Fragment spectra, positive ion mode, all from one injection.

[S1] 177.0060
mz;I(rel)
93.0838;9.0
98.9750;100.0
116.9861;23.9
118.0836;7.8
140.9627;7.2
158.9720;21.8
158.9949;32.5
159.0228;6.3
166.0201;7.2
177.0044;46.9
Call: Likely inorganic or metal-containing ion. (p = 0.80). Eluted at 83 s.

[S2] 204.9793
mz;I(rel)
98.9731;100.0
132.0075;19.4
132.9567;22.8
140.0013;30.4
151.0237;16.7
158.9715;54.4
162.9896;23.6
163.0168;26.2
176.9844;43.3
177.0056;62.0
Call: Likely inorganic or metal-containing ion. A better scan would help confirm this. (p = 0.73). Eluted at 83 s.

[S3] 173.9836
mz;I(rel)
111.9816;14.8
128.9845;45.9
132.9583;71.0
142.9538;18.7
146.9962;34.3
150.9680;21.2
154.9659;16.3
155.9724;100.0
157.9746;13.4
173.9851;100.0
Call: Likely inorganic or metal-containing ion. A better scan would help confirm this. (p = 0.78). Eluted at 83 s.

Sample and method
Organism: Mus musculus
Instrument: maXis
Data set: CalTech murine model autism study
